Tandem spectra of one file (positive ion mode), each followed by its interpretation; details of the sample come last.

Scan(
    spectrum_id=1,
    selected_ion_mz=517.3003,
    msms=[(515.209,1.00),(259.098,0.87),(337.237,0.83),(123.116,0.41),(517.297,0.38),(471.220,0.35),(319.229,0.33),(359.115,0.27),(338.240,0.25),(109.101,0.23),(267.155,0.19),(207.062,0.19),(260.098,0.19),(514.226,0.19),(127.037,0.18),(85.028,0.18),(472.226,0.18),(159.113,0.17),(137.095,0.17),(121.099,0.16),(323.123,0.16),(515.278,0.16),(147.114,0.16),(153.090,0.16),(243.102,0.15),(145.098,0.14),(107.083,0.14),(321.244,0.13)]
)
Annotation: Best ion formula, uncertain: C26H45O10+. A better scan would help confirm this. Observed at 2.9 min.

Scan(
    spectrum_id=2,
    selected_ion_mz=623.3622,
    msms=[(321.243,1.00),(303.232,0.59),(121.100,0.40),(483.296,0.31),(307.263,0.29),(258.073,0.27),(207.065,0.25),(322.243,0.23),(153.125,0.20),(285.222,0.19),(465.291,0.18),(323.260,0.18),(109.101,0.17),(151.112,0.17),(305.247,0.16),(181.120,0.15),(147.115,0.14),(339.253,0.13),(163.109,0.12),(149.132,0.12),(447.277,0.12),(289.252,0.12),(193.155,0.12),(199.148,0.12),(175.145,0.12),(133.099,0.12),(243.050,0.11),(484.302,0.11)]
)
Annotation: Low-mass fragments fit 151.112 C10H15O+, 149.132 C11H17+, 147.115 C11H15+, 109.101 C8H13+. Observed at 3.5 min.

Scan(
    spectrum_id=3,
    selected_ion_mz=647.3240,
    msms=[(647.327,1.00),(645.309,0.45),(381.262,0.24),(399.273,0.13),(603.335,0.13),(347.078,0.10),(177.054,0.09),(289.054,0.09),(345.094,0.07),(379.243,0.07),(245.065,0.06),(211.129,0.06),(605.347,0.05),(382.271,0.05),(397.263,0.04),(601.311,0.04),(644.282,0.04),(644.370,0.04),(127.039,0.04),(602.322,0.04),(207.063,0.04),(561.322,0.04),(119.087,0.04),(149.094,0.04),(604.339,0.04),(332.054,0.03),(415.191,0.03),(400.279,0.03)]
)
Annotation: Neutral losses: CO2 to 603.335. Low-mass fragments fit 127.039 C6H7O3+. Observed at 2.9 min.

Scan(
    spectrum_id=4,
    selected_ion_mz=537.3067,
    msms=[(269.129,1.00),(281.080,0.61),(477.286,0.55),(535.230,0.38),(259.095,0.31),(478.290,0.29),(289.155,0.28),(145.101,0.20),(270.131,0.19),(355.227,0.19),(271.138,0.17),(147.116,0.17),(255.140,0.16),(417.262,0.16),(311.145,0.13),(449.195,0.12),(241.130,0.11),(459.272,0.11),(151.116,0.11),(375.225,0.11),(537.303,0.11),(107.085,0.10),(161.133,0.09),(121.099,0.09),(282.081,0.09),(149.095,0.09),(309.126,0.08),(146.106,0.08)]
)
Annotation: The ion is C29H45O9+. A better scan would help confirm this. Observed at 4.3 min.

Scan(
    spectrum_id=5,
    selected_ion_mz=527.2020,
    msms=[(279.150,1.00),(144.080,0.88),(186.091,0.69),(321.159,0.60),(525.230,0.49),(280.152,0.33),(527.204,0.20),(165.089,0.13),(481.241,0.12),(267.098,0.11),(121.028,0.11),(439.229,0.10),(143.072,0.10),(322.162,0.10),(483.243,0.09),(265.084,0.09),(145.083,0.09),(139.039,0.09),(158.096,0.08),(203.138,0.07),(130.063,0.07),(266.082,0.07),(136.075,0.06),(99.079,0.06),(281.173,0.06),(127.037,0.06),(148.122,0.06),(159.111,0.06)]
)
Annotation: Low-mass fragments fit 158.096 C11H12N+, 144.080 C10H10N+, 139.039 C7H7O3+. Observed at 3.8 min.

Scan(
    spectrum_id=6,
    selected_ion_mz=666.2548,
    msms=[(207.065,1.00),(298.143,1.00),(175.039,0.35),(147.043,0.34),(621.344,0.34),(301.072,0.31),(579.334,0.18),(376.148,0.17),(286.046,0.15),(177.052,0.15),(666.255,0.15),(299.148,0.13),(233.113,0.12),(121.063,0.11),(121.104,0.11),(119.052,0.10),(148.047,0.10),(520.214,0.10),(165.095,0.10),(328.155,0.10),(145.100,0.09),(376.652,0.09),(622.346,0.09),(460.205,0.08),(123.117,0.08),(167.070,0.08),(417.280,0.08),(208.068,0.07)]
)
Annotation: Low-mass fragments fit 145.100 C11H13+. Observed at 3.9 min.

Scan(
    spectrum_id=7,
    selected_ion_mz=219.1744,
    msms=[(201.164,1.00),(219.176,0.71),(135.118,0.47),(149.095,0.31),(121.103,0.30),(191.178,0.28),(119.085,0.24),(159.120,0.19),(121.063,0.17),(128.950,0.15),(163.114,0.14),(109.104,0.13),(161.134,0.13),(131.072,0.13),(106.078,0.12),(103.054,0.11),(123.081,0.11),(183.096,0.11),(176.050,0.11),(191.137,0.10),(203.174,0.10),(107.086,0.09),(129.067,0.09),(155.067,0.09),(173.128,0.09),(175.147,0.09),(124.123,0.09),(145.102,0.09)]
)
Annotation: Neutral losses: H2O to 201.164. Low-mass fragments fit 119.085 C9H11+, 107.086 C8H11+, 103.054 C8H7+. Observed at 4.2 min.

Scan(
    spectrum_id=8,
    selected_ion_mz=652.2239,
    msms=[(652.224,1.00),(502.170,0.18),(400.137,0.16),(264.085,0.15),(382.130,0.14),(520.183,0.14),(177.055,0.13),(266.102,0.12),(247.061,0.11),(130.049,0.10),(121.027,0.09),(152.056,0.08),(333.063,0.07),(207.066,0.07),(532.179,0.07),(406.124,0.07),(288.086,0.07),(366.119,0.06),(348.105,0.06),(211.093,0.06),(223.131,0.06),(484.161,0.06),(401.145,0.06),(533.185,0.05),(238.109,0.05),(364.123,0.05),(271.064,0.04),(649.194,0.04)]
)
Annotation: C30H38NO15+; most likely C30H37NO15 as [M+H]+. No structure assigned. A better scan would help confirm this. Observed at 1.9 min.
Fragment ions: 121.027 = C7H5O2+ | 130.049 = C5H8NO3+ | 177.055 = C13H7N+• | 207.066 = C14H9NO+• | 223.131 = C13H19O3+ | 247.061 = C16H9NO2+• | 264.085 = C13H14NO5+ | 266.102 = C13H16NO5+ | 271.064 = C8H15O10+ | 288.086 = C15H14NO5+ | 333.063 = C9H17O13+ | 348.105 = C17H18NO7+ | 364.123 = C14H22NO10+ | 366.119 = C17H20NO8+ | 400.137 = C21H22NO7+ | 401.145 = C21H23NO7+• | 406.124 = C20H22O9+• | 484.161 = C18H30NO14+ | 502.170 = C25H28NO10+ | 532.179 = C26H30NO11+ | 533.185 = C23H33O14+ | 652.224 = C30H38NO15+ (precursor)

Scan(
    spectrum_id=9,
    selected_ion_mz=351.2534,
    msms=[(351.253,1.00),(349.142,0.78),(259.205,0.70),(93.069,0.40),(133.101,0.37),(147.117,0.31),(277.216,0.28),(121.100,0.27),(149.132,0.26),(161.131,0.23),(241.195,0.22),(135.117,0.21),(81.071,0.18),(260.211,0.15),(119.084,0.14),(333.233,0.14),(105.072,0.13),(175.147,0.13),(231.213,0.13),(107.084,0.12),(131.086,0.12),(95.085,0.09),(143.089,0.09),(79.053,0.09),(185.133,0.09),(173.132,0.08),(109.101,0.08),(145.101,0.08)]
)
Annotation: C21H35O4+; most likely C21H34O4 as [M+H]+. No structure assigned. Observed at 6.1 min.
Fragment ions: 79.053 = C6H7+ | 93.069 = C7H9+ | 95.085 = C7H11+ | 107.084 = C8H11+ | 109.101 = C8H13+ | 119.084 = C9H11+ | 121.100 = C9H13+ | 133.101 = C10H13+ | 145.101 = C11H13+ | 149.132 = C11H17+ | 173.132 = C13H17+ | 175.147 = C13H19+ | 241.195 = C18H25+ | 259.205 = C18H27O+ (C3H8O3 lost) | 277.216 = C18H29O2+ (C3H6O2 lost) | 351.253 = C21H35O4+ (precursor)

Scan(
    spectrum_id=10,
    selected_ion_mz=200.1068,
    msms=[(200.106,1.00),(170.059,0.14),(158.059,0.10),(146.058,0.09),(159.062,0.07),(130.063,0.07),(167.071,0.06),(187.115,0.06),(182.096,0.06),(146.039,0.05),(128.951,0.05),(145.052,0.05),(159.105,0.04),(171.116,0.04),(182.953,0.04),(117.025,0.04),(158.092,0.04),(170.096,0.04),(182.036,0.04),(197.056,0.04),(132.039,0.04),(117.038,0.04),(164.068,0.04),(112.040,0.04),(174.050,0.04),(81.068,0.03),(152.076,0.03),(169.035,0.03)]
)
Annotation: The ion is C13H14NO+. Observed at 5.9 min.

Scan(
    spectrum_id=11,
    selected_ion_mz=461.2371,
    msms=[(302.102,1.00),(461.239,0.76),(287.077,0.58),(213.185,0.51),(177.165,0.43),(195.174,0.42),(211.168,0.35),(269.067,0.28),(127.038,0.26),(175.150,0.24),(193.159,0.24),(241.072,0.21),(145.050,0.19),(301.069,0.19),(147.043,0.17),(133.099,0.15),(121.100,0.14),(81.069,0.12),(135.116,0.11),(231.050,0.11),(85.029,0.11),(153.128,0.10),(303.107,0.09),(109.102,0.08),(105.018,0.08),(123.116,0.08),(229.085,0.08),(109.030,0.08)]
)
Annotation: Low-mass fragments fit 135.116 C10H15+, 123.116 C9H15+, 121.100 C9H13+, 105.018 C3H5O4+, 81.069 C6H9+. Observed at 3.0 min.

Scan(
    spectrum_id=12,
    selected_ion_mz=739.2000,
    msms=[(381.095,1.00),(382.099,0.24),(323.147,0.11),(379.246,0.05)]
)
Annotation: Best ion formula, uncertain: C38H36NaO14+. A better scan would help confirm this. Observed at 5.6 min.
Fragment ions: 323.147 = C17H23O6+

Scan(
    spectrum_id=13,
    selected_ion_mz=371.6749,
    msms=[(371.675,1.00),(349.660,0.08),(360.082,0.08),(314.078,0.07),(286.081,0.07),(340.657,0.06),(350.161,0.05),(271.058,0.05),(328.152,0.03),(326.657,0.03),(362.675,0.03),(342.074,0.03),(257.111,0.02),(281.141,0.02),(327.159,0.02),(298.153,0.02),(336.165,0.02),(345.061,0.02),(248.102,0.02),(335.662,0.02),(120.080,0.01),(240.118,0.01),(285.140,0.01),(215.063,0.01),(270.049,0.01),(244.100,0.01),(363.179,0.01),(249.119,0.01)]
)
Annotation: Low-mass fragments fit 120.080 C8H10N+. Commonly read as 120.080 (phenylalanine immonium), though other structures fit. Observed at 4.4 min.

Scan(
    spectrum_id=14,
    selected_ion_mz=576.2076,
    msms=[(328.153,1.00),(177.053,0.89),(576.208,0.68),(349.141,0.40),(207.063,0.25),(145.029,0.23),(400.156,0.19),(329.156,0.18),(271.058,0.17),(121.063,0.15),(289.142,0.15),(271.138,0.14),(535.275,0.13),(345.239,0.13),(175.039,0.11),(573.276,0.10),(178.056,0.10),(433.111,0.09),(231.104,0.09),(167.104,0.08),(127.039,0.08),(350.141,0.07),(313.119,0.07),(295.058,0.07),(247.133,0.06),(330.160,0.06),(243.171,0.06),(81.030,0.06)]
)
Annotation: C28H34NO12+; most likely C28H33NO12 as [M+H]+. No structure assigned. Observed at 2.9 min.
Fragment ions: 127.039 = C6H7O3+ | 175.039 = C10H7O3+ | 177.053 = C10H9O3+ | 207.063 = C11H11O4+ | 247.133 = C15H19O3+ | 271.058 = C15H11O5+ | 271.138 = C10H23O8+ | 289.142 = C17H21O4+ | 295.058 = C17H11O5+ | 313.119 = C22H17O2+ | 328.153 = C19H22NO4+ | 349.141 = C22H21O4+ | 350.141 = C14H24NO9+ | 433.111 = C21H21O10+ | 576.208 = C28H34NO12+ (precursor)

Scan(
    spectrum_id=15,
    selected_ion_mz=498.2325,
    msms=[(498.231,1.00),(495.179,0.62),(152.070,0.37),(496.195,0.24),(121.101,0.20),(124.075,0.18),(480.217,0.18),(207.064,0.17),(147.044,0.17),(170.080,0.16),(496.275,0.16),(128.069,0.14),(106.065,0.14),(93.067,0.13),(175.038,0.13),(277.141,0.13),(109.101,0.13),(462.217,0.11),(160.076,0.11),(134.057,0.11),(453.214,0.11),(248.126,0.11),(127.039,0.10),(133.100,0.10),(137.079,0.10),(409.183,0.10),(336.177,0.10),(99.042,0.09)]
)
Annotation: Best ion formula, uncertain: C24H36NO10+. A better scan would help confirm this. Observed at 2.2 min.
Ranked candidates for C24H32O10 [M+NH4]+: Acevaltrate, CC(=O)OCC1=COC(OC(=O)CC(C)C)C2C1=CC(OC(=O)CC(C)(C)OC(C)=O)C21CO1 (0.16) | none of these (0.84)
Fragment ions: 106.065 = C7H8N+ | 109.101 = C8H13+ | 121.101 = C9H13+ | 124.075 = C7H10NO+ | 128.069 = C6H10NO2+ | 133.100 = C10H13+ | 147.044 = C9H7O2+ | 152.070 = C8H10NO2+ | 160.076 = C10H10NO+ | 170.080 = C8H12NO3+ | 175.038 = C10H7O3+ | 207.064 = C11H11O4+ | 248.126 = C14H18NO3+ | 277.141 = C16H21O4+ | 336.177 = C18H26NO5+ | 409.183 = C21H29O8+ (C3H7NO2 lost) | 480.217 = C24H34NO9+ (H2O lost) | 498.231 = C24H36NO10+ (precursor)

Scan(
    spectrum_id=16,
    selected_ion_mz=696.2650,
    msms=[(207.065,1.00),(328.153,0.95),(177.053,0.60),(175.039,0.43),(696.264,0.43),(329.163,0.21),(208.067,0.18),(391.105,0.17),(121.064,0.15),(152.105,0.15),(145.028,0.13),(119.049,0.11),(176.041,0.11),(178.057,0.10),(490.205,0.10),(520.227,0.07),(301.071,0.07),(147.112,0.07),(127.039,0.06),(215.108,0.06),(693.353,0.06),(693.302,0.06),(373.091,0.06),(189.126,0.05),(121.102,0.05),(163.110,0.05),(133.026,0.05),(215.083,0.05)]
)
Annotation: C36H42NO13+; most likely C36H41NO13 as [M+H]+. No structure assigned. Observed at 4.0 min.
Fragment ions: 119.049 = C8H7O+ | 121.064 = C8H9O+ | 127.039 = C6H7O3+ | 145.028 = C9H5O2+ | 152.105 = C9H14NO+ | 163.110 = C11H15O+ | 175.039 = C10H7O3+ | 177.053 = C10H9O3+ | 189.126 = C13H17O+ | 207.065 = C11H11O4+ | 301.071 = C16H13O6+ | 328.153 = C19H22NO4+ | 329.163 = C19H23NO4+• | 373.091 = C19H17O8+ | 391.105 = C22H17NO6+• | 490.205 = C25H32NO9+ | 696.264 = C36H42NO13+ (precursor)

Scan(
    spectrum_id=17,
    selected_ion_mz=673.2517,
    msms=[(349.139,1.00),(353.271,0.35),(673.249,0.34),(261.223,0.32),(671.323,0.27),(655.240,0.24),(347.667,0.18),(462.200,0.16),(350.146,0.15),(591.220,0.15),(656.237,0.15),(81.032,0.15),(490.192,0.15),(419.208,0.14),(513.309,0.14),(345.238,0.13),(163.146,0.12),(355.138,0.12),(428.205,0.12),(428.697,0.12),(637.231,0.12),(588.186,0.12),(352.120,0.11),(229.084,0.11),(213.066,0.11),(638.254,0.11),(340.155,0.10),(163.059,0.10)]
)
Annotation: Neutral losses: H2O to 655.240, 2 H2O to 637.231. Observed at 6.4 min.

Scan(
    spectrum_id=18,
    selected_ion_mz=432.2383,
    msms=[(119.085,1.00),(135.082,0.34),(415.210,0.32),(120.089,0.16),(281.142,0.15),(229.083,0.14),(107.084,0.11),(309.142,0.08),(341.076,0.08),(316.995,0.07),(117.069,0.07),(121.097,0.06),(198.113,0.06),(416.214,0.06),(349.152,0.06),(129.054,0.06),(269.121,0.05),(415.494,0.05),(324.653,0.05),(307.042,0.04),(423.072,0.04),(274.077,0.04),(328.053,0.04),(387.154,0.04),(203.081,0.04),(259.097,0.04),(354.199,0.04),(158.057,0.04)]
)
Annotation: Best ion formula, uncertain: C25H30N5O2+. Observed at 6.1 min.
Fragment ions: 107.084 = C8H11+ | 117.069 = C9H9+ | 119.085 = C9H11+ | 121.097 = C4H13N2O2+ | 229.083 = C12H11N3O2+• | 415.210 = C25H27N4O2+ (NH3 lost)

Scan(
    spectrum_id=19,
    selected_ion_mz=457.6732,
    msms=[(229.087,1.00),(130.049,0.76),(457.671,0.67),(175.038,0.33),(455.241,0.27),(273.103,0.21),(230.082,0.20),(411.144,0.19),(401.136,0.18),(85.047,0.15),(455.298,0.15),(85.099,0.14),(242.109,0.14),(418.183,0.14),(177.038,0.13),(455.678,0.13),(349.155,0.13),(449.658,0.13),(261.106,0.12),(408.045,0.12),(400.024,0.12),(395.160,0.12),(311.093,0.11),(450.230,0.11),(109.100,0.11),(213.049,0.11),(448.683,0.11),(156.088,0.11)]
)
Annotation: Low-mass fragments fit 130.049 C5H8NO3+, 109.100 C8H13+. Observed at 6.4 min.

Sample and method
Species: Citrus sinensis
Acquired on: maXis 4G
Preparation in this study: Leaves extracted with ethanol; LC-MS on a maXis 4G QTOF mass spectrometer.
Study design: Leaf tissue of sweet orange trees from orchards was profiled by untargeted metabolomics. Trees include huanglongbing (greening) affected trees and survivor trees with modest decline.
Extract: ethanol
Material: leaf
Method: maXis 4G LC-MS
Dataset: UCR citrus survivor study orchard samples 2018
